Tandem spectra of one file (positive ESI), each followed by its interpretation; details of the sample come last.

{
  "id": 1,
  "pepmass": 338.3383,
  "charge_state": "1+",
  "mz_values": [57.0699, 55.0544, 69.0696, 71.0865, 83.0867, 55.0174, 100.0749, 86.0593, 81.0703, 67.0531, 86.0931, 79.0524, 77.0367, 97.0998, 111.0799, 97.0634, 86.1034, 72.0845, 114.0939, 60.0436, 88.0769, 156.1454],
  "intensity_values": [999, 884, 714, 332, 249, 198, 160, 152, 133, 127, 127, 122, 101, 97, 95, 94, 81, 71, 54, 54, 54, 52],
  "label": ["C4H9+", "C4H7+", "C5H9+", "C5H11+", "C6H11+", "C3H3O+", "C5H10NO+", "C4H8NO+", "C6H9+", "C5H7+", "", "C6H7+", "C6H5+", "C7H13+", "C7H11O+", "C6H9O+", "", "", "", "C2H6NO+", "C4H10NO+", ""]
}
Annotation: C22H44NO+; most likely C22H43NO as [M+H]+. No structure assigned. Estimated probability 0.78. It comes off at 3.7 min.

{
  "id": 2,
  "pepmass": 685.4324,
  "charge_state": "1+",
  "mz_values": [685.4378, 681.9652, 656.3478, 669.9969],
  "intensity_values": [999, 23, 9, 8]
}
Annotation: The ion is C42H63NaO4P+. This ion alone may not settle the call. It comes off at 3.8 min.

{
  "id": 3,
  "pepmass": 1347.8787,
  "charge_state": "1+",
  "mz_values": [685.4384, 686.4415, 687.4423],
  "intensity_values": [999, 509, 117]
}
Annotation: The ion is C84H126NaO8P2+. This ion alone may not settle the call. Much of the strong signal is not assigned to this ion. It comes off at 3.8 min.

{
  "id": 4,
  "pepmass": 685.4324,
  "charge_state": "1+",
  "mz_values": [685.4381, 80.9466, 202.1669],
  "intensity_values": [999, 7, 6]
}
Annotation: Best ion formula, uncertain: C42H63NaO4P+. This ion alone may not settle the call. It comes off at 3.7 min.

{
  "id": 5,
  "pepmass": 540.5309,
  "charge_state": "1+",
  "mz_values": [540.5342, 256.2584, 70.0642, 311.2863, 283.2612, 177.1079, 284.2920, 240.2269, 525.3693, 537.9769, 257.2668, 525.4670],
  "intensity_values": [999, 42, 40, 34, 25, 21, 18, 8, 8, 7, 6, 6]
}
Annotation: The ion is C34H70NO3+. This scan alone may not settle the call. It comes off at 3.5 min.

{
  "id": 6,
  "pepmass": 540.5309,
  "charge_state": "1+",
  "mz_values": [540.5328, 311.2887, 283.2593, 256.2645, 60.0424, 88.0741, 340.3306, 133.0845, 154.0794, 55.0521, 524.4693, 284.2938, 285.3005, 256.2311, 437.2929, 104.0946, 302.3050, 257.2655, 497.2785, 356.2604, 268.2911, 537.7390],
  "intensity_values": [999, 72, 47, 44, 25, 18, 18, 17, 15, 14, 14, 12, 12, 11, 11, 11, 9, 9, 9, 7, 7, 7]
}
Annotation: The ion is C34H70NO3+. This scan alone may not settle the call. It comes off at 3.5 min.

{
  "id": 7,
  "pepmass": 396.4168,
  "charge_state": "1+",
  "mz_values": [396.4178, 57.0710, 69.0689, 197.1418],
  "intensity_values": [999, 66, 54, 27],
  "label": ["precursor", "C4H9+", "C5H9+", ""]
}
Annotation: The ion is C26H54NO+. Likely class: Fatty Acyls. This scan alone may not settle the call. Estimated probability 0.94. It comes off at 3.6 min.

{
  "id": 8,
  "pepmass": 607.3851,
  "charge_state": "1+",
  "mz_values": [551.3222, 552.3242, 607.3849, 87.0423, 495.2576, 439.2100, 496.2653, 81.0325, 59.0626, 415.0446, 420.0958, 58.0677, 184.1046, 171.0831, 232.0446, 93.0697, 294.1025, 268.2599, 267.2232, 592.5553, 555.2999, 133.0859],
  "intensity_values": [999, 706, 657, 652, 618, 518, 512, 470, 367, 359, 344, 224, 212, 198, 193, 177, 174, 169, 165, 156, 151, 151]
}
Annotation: Best ion formula, uncertain: C38H56O4P+. This scan alone may not settle the call. Much of the strong signal is not assigned to this ion. It comes off at 3.5 min.

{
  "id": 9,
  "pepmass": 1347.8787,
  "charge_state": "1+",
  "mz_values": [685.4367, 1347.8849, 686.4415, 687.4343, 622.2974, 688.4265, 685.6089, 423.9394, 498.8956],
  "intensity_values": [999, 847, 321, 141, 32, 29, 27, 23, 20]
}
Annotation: The ion is C84H126NaO8P2+. This ion alone may not settle the call. Much of the strong signal is not assigned to this ion. It comes off at 3.8 min.

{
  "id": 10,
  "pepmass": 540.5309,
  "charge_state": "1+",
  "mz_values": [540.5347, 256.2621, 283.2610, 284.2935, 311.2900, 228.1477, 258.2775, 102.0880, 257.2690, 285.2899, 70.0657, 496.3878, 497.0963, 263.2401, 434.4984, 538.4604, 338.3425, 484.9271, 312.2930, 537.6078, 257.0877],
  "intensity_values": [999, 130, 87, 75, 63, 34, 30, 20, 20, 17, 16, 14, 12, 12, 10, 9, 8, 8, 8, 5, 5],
  "label": ["precursor", "C16H34NO+", "C18H35O2+", "C18H38NO+", "", "", "C16H36NO+", "", "", "", "C4H8N+", "", "", "", "", "", "C22H44NO+", "", "", "", ""]
}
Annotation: The ion is C34H70NO3+. This scan alone may not settle the call. Estimated probability 0.93. It comes off at 3.6 min.

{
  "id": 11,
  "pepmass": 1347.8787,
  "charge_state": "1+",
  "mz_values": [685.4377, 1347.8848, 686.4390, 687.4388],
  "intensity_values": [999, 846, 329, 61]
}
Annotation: The ion is C84H126NaO8P2+. This ion alone may not settle the call. Much of the strong signal is not assigned to this ion. It comes off at 3.7 min.

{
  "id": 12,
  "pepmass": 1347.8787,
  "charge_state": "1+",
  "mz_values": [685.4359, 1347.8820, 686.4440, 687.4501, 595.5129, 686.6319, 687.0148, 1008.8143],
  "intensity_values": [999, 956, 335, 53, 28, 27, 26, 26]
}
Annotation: The ion is C84H126NaO8P2+. This ion alone may not settle the call. Much of the strong signal is not assigned to this ion. It comes off at 3.8 min.

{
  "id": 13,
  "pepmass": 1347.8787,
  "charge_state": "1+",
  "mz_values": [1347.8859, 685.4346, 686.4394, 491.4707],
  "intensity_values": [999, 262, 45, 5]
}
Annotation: The ion is C84H126NaO8P2+. This ion alone may not settle the call. It comes off at 3.7 min.

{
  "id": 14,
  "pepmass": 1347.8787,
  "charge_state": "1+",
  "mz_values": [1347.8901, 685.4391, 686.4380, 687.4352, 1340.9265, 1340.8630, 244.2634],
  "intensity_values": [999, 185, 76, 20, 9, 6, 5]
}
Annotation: The ion is C84H126NaO8P2+. This ion alone may not settle the call. It comes off at 3.8 min.

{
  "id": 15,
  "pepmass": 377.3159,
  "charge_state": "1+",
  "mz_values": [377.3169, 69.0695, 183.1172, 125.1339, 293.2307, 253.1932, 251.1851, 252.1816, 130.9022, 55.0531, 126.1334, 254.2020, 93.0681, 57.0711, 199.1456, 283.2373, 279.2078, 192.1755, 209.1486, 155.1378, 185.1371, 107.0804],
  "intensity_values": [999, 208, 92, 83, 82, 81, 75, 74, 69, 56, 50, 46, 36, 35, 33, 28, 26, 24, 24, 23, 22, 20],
  "label": ["precursor", "C5H9+", "C14H15+", "", "", "C19H25+", "", "", "", "C4H7+", "", "", "C7H9+", "C4H9+", "C15H19+", "", "C21H27+", "", "", "", "", ""]
}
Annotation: The ion is C28H41+. This scan alone may not settle the call. Estimated probability 0.94. It comes off at 3.6 min.

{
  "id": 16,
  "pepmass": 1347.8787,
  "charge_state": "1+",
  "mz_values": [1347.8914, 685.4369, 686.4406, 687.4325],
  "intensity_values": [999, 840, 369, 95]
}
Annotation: The ion is C84H126NaO8P2+. This ion alone may not settle the call. Much of the strong signal is not assigned to this ion. It comes off at 3.8 min.

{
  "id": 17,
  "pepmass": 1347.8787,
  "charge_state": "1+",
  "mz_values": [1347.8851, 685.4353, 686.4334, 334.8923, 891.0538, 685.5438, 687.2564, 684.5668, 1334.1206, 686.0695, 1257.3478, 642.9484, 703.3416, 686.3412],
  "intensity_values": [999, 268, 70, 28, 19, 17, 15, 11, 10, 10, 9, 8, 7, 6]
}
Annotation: The ion is C84H126NaO8P2+. This ion alone may not settle the call. It comes off at 3.8 min.

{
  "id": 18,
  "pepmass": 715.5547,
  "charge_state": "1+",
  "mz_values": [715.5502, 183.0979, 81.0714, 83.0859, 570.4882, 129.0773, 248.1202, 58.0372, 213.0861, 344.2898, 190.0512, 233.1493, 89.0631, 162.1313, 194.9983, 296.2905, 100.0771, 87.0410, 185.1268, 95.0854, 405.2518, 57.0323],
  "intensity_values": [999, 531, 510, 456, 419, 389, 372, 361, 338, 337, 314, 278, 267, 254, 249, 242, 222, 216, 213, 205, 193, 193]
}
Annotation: Fragments with one fitting formula: 95.0854 C7H11+, 83.0859 C6H11+, 57.0323 C3H5O+. It comes off at 3.5 min.

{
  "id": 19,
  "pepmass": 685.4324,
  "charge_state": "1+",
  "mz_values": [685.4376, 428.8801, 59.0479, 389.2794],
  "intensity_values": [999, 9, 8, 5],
  "label": ["precursor", "", "C3H7O+", ""]
}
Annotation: C42H63NaO4P+; most likely C42H63O4P as [M+Na]+. No structure assigned. This ion alone may not settle the call. Estimated probability 0.74. It comes off at 3.8 min.

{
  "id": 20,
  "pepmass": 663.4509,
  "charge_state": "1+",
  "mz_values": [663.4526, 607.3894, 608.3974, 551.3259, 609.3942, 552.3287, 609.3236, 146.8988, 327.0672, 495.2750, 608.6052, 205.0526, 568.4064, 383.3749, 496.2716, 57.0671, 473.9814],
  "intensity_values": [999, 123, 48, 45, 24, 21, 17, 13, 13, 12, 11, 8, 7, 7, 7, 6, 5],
  "label": ["precursor", "C38H56O4P+", "", "C34H48O4P+", "", "", "", "", "", "", "", "", "", "", "", "", ""]
}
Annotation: [M+H]+ of C42H63O4P, probably Tris(2,4-di-tert-butylphenyl)phosphate, CC(C)(C)c1ccc(OP(=O)(Oc2ccc(C(C)(C)C)cc2C(C)(C)C)Oc2ccc(C(C)(C)C)cc2C(C)(C)C)c(C(C)(C)C)c1. Estimated probability 0.84. It comes off at 3.8 min.
Possible structures for C42H63O4P [M+H]+ (probability): Tris(2,4-di-tert-butylphenyl)phosphate, CC(C)(C)c1ccc(OP(=O)(Oc2ccc(C(C)(C)C)cc2C(C)(C)C)Oc2ccc(C(C)(C)C)cc2C(C)(C)C)c(C(C)(C)C)c1: 0.84; something else: 0.16

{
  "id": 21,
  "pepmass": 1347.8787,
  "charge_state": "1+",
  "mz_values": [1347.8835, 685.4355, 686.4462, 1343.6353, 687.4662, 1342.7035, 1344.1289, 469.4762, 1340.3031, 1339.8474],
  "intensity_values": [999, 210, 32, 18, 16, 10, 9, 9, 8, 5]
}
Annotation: The ion is C84H126NaO8P2+. This ion alone may not settle the call. It comes off at 3.8 min.

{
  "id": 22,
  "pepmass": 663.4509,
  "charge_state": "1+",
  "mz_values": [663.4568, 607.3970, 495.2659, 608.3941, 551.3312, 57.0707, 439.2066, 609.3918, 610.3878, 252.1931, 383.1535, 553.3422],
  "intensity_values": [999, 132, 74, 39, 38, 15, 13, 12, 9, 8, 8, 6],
  "label": ["precursor", "", "C30H40O4P+", "", "C34H48O4P+", "C4H9+ (*C(C)(C)C)", "", "", "", "", "", "C34H50O4P+"]
}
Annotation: [M+H]+ of C42H63O4P, probably Tris(2,4-di-tert-butylphenyl)phosphate, CC(C)(C)c1ccc(OP(=O)(Oc2ccc(C(C)(C)C)cc2C(C)(C)C)Oc2ccc(C(C)(C)C)cc2C(C)(C)C)c(C(C)(C)C)c1. Likely class: Organic phosphoric acids and derivatives. Estimated probability 0.86. It comes off at 3.8 min.
Possible structures for C42H63O4P [M+H]+ (probability): Tris(2,4-di-tert-butylphenyl)phosphate, CC(C)(C)c1ccc(OP(=O)(Oc2ccc(C(C)(C)C)cc2C(C)(C)C)Oc2ccc(C(C)(C)C)cc2C(C)(C)C)c(C(C)(C)C)c1: 0.86; something else: 0.14

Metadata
Sample origin: Antarctic bacteria
Acquired on: Agilent QTOF
Medium: IMA
Treatment: untreated control
Title: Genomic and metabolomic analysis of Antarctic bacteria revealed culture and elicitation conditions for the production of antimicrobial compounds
